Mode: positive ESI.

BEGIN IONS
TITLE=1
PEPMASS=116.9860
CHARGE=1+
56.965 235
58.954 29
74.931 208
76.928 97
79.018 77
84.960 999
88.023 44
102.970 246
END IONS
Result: Reads as inorganic or metal-containing ion. Eluted at 0.3 min.

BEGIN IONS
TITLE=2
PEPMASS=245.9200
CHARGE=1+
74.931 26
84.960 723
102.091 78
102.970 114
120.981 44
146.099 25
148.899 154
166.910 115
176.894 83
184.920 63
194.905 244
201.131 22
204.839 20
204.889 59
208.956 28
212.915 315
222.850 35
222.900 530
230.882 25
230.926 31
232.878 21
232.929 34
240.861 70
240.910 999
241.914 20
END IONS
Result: Reads as inorganic or metal-containing ion. Eluted at 0.4 min.

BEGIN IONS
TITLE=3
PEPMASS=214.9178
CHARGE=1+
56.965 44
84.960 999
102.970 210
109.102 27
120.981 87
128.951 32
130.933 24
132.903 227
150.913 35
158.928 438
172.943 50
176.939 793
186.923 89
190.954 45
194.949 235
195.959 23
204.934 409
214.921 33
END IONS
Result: Reads as inorganic or metal-containing ion. Eluted at 0.4 min.

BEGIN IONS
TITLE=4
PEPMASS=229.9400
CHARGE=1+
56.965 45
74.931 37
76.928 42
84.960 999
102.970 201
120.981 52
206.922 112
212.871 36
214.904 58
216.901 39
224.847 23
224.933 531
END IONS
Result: Reads as inorganic or metal-containing ion. Eluted at 0.3 min.

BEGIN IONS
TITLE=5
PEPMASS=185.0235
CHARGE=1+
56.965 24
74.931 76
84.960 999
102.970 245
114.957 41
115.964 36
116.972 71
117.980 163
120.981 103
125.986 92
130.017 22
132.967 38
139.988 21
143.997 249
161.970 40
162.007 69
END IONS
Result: Reads as inorganic or metal-containing ion. Eluted at 0.3 min.

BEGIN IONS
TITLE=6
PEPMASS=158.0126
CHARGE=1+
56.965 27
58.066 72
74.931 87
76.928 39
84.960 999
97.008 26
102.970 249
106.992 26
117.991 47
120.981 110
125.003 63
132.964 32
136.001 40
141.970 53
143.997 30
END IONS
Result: Reads as calcium adduct ion (CaC4H8NO3+). Eluted at 0.3 min.

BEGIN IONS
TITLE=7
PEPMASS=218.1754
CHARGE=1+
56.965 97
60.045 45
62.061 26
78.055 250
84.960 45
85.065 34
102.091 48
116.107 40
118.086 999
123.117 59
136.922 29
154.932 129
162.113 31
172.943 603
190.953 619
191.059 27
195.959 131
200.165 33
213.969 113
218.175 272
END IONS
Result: Likely formula C11H23NO3 ([M+H]+, ion C11H24NO3+). Much of the strong signal is not assigned to this ion. Eluted at 0.4 min.

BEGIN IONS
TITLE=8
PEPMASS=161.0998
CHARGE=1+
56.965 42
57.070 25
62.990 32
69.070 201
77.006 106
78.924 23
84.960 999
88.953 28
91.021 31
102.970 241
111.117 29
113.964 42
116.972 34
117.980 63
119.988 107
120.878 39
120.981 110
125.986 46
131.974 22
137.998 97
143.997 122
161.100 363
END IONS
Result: Tentative composition C8H17OS+. A better scan would help confirm this. Much of the strong signal is not assigned to this ion. Eluted at 0.4 min.

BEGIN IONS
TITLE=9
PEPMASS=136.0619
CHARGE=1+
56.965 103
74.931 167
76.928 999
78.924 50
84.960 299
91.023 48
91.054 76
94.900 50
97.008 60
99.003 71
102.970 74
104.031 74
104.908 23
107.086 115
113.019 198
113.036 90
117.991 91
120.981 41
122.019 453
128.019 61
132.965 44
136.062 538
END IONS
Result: Tentative composition C5H6N5+. A better scan would help confirm this. Much of the strong signal is not assigned to this ion. Eluted at 0.4 min.

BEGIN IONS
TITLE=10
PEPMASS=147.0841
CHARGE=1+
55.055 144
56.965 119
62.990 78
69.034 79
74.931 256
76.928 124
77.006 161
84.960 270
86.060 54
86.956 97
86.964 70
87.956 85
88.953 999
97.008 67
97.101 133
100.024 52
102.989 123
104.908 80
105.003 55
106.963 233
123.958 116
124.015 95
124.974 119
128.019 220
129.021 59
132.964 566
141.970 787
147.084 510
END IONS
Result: Tentative composition C7H15OS+. A better scan would help confirm this. Much of the strong signal is not assigned to this ion. Eluted at 0.4 min.

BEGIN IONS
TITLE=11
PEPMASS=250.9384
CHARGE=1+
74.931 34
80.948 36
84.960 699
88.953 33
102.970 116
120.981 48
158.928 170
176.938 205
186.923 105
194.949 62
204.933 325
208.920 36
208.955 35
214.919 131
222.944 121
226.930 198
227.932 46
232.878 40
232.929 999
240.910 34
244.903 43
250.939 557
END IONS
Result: Reads as inorganic or metal-containing ion. Eluted at 0.3 min.

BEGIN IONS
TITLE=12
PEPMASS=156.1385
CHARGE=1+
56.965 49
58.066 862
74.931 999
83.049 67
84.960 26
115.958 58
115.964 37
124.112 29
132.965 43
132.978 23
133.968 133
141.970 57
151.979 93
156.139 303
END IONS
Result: Tentatively Triacetonamine, CC1(C)CC(=O)CC(C)(C)N1 (C9H17NO, [M+H]+). Eluted at 0.4 min.

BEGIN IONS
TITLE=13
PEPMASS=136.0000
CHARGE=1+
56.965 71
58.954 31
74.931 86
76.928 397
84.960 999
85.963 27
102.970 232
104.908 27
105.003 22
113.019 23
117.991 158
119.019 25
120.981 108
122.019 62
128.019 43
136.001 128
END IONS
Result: Reads as inorganic or metal-containing ion. Eluted at 0.3 min.

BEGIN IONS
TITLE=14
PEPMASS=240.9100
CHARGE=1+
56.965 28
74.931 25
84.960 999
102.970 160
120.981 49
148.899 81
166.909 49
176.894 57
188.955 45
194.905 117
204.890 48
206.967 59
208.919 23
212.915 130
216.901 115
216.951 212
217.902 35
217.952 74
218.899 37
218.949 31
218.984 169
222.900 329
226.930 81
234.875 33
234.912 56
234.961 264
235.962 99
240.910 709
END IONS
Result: Reads as inorganic or metal-containing ion. Eluted at 0.3 min.

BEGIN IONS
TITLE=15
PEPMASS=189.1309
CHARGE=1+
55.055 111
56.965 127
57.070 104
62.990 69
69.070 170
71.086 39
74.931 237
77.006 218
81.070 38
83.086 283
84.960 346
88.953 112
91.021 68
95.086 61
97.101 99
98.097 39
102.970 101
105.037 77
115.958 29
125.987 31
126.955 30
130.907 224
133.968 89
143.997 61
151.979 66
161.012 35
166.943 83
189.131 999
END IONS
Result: Tentative composition C10H21OS+. Eluted at 0.4 min.

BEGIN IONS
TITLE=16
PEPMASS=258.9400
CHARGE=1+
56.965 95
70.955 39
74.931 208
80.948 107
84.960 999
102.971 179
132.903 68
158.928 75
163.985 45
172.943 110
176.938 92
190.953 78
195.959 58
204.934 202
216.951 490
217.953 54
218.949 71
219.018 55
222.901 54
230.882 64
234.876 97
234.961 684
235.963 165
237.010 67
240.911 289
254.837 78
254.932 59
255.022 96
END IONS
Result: Reads as inorganic or metal-containing ion. Eluted at 0.4 min.

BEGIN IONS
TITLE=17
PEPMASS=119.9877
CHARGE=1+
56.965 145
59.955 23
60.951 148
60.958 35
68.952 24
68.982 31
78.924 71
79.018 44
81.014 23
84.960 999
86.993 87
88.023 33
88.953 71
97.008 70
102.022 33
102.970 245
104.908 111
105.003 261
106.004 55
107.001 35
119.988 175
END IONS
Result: Reads as inorganic or metal-containing ion. Eluted at 0.3 min.

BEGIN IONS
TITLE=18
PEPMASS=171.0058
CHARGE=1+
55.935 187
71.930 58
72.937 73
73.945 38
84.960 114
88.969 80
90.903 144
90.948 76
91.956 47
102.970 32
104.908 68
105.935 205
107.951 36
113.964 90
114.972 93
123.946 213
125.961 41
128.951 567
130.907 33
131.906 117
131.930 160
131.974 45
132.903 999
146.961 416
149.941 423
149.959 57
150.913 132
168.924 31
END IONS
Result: Reads as inorganic or metal-containing ion. Eluted at 0.4 min.

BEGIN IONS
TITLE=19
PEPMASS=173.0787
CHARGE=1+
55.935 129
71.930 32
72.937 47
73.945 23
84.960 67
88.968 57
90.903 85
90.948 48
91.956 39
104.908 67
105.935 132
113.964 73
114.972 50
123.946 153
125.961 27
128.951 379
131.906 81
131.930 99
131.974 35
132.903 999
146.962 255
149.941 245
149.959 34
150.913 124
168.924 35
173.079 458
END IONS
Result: Composition C6H14NaO4+; not identified further. Another ion of the same compound would help confirm this. Much of the strong signal is not assigned to this ion. Eluted at 0.4 min.

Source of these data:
Source given for the study: environmental samples
Acquired on: Q Exactive
Preparation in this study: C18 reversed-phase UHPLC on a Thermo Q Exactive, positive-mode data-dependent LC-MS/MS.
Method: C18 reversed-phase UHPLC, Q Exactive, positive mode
Project: EMP 500 Metabolomics
MassIVE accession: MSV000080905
